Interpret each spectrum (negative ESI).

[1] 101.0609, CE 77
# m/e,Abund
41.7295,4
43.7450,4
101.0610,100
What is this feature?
Composition C5H9O2-; not identified further. A better scan would help confirm this. Eluted at 19.8 min.

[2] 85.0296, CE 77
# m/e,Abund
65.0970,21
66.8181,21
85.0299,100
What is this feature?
Ion formula probably C4H5O2-. A better scan would help confirm this. Eluted at 19.9 min.

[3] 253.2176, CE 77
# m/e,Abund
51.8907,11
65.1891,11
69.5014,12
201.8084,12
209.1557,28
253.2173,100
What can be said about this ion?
Composition C16H29O2-; not identified further. A better scan would help confirm this. Eluted at 19.9 min.

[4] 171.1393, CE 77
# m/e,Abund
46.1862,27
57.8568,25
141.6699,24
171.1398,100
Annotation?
Composition C10H19O2-; not identified further. A better scan would help confirm this. Eluted at 19.9 min.

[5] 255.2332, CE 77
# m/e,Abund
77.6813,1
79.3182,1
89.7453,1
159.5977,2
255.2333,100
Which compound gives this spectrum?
Composition C16H31O2-; not identified further. A better scan would help confirm this. Eluted at 19.9 min.

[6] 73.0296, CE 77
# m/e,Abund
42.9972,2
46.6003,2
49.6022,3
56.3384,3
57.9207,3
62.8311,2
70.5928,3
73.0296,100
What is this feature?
Composition C3H5O2-; not identified further. A better scan would help confirm this. Eluted at 19.9 min.

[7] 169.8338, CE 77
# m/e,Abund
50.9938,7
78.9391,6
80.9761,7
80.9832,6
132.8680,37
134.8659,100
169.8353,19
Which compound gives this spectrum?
Likely inorganic or metal-containing ion. Confidence 0.80. Eluted at 19.9 min.

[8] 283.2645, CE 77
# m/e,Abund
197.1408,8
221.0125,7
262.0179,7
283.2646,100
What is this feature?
Composition C18H35O2-; not identified further. Eluted at 19.9 min.

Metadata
Species: Escherichia coli
Instrument: Thermo Orbitrap Exploris 240
Dose: 4x MIC
Material: bacterial cell pellet
Strain: clinical isolate
Time: 4 h
Title: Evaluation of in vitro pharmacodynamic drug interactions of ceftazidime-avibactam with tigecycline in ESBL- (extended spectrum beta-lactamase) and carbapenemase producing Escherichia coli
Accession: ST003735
